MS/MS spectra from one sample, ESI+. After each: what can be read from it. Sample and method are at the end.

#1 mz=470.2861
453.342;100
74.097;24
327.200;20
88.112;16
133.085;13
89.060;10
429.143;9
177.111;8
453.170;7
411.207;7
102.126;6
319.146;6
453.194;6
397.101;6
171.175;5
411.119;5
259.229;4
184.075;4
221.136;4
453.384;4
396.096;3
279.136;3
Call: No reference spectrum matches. No formula scored well. Fragments with one fitting formula: 89.060 C4H9O2+, 88.112 C5H14N+, 74.097 C4H12N+. Elutes at 1.0 min.

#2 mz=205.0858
149.023;100 = C8H5O3+
121.029;12 = C7H5O2+
170.090;10
65.044;6
145.014;4
169.963;4
205.089;4
152.078;3
Call: [M+H-H2O]+ of C12H14O4; best candidate, uncertain: Monobutyl phthalate, CCCCOC(=O)c1ccccc1C(=O)O. Class: Benzene and substituted derivatives. This scan alone may not settle the call. Confidence 0.53. Elutes at 1.0 min.
Candidates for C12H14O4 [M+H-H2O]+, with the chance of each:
- 0.53 Monobutyl phthalate, CCCCOC(=O)c1ccccc1C(=O)O
- 0.47 other

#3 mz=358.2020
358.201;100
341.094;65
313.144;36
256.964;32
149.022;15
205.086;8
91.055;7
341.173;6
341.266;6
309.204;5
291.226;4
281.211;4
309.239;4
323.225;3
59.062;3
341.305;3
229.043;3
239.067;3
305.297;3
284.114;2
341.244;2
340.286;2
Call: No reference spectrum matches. No formula scored well. Precursor loses C2H7N to 313.144. Fragments with one fitting formula: 91.055 C7H7+. Elutes at 1.0 min.

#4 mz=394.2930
394.291;100 = precursor
335.218;38 = C18H32NaO4+
377.284;6
377.325;3
335.137;3
334.169;2
85.026;2 = C2H6NaO2+
88.113;1
335.114;1
116.139;1
195.117;1
377.217;1
Call: Likely the lipid CAR 14:0 (C21H41NO4, [M+Na]+). Confidence 0.81. Elutes at 1.1 min.

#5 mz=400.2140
88.113;100
233.117;81 = C14H17O3+
133.064;63 = C9H9O+
187.111;55 = C13H15O+
400.212;34 = precursor
159.117;26 = C12H15+
119.086;20 = C9H11+
383.188;20
337.177;15
169.102;11 = C13H13+
157.101;9 = C12H13+
382.297;6
300.167;5
249.112;5 = C14H17O4+
264.275;3
333.240;3
383.304;3
105.070;3
318.116;3
83.049;3
382.312;3
120.090;2
Call: C23H30NO5+; most likely C23H26O5 as [M+NH4]+. No structure assigned. Confidence 0.91. Elutes at 1.1 min.

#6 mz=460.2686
460.269;100 = precursor
415.211;60 = C24H31O6+
119.085;32 = C9H11+
135.080;11 = C9H11O+
281.138;7 = C15H21O5+
425.234;4 = C26H33O5+
187.110;3
159.116;3 = C12H15+
309.173;2
133.063;2
419.181;2
295.118;2
443.251;2
147.067;1
249.113;1
Call: Best ion formula, uncertain: C26H38NO6+. Confidence 0.59. Elutes at 1.1 min.

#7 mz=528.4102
528.406;100 = precursor
511.382;15 = C26H55O9+
371.228;12 = C16H35O9+
133.086;4 = C6H13O3+
89.061;3
177.110;3
339.283;2
88.111;2
494.289;2
283.180;2
119.085;1 = C9H11+
352.155;1
415.201;1
511.270;1
387.269;1
221.136;1 = C10H21O5+
511.312;1
327.195;1
510.412;1
229.148;1
229.215;1 = C14H29O2+
265.156;1
Call: Tentatively CCCCCCCCCCOCCOCCOCCOCCOCCOCCOCCOCCO or a related isomer (C26H54O9, [M+NH4]+). This scan alone may not settle the call. Confidence 0.53. Elutes at 1.1 min.
Candidates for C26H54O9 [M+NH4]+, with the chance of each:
- 0.53 CCCCCCCCCCOCCOCCOCCOCCOCCOCCOCCOCCO
- 0.47 other

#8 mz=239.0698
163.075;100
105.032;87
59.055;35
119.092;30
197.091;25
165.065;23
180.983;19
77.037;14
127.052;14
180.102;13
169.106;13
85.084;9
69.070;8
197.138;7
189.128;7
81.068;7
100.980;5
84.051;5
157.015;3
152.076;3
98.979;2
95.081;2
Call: Best ion formula, uncertain: C15H11O3+. The call may need more than this one scan. Elutes at 1.1 min.

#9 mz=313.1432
149.023;100 = C8H5O3+
91.055;78 = C7H7+
313.143;43 = precursor
205.086;32 = C12H13O3+
239.068;6 = C15H11O3+
Call: Likely Benzyl butyl phthalate, CCCCOC(=O)c1ccccc1C(=O)OCc1ccccc1 or a close isomer (C19H20O4, [M+H]+). Confidence 0.81. Elutes at 1.1 min.
Candidates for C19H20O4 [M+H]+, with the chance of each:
- 0.45 Benzyl butyl phthalate, CCCCOC(=O)c1ccccc1C(=O)OCc1ccccc1
- 0.55 other

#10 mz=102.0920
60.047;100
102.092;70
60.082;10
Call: Best ion formula, uncertain: C5H12NO+. Elutes at 1.1 min.

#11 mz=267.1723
98.984;100 = H4O4P+
267.173;61 = precursor
211.108;29 = C8H20O4P+
155.045;26
80.975;5 = H2O3P+
164.955;4
183.091;4
231.207;3
57.072;2
147.116;2
133.061;2
Call: [M+H]+ of C12H27O4P; best candidate, uncertain: Tributyl phosphate, CCCCOP(=O)(OCCCC)OCCCC. This scan alone may not settle the call. Confidence 0.65. Elutes at 1.1 min.
Candidates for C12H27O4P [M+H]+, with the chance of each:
- 0.65 Tributyl phosphate, CCCCOP(=O)(OCCCC)OCCCC
- 0.05 Triisobutyl phosphate, CC(C)COP(=O)(OCC(C)C)OCC(C)C
- 0.30 other

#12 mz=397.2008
397.200;100 = precursor
263.128;32 = C15H19O4+
135.080;30 = C9H11O+
207.100;28 = C12H15O3+
119.086;23 = C9H11+
133.065;14 = C9H9O+
107.086;9 = C8H11+
199.111;6 = C14H15O+
101.024;5 = C4H5O3+
149.095;5 = C10H13O+
129.054;4 = C6H9O3+
171.116;4 = C13H15+
145.100;3 = C11H13+
157.101;3 = C12H13+
133.101;3 = C10H13+
161.097;2
173.095;2 = C12H13O+
217.120;2 = C14H17O2+
95.050;2 = C6H7O+
105.070;2 = C8H9+
111.045;2 = C6H7O2+
83.049;1 = C5H7O+
Call: Best ion formula, uncertain: C24H29O5+. Confidence 0.58. Elutes at 1.2 min.
Candidates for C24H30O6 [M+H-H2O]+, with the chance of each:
- 0.10 Dimethyldibenzylidene sorbitol, Cc1ccc(C2OC3COC(c4ccc(C)c(C)c4)OC3C(C(O)CO)O2)cc1C
- 0.03 Cc1cc(C)cc(C2OC3COC(c4cc(C)cc(C)c4)OC3C(C(O)CO)O2)c1
- 0.87 other

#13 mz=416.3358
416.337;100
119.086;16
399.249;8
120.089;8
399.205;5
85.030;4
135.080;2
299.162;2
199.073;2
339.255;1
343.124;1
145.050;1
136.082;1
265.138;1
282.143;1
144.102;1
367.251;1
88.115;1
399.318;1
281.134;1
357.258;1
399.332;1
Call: Ion formula C23H46NO5+; adduct and structure open. Elutes at 1.2 min.

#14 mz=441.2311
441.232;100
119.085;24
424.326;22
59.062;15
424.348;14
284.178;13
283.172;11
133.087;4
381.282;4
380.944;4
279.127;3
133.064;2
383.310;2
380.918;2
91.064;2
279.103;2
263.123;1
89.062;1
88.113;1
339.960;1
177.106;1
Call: Best ion formula, uncertain: C24H30FN4O3+. This scan alone may not settle the call. Elutes at 1.2 min.

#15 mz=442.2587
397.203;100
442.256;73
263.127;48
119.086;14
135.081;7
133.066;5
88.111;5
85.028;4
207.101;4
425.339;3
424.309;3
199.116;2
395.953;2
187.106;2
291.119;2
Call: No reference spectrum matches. No formula scored well. Precursor loses C2H7N to 397.203. Fragments with one fitting formula: 119.086 C9H11+, 88.111 C5H14N+. Elutes at 1.2 min.

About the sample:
Organism or sample type: Mus musculus
Study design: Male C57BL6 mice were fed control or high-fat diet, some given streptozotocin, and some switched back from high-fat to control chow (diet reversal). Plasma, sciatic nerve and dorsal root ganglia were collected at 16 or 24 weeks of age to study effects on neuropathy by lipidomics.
Treatment: high-fat diet
Time: 16 weeks of age
Material: sciatic nerve
Strain: C57BL/6
Study: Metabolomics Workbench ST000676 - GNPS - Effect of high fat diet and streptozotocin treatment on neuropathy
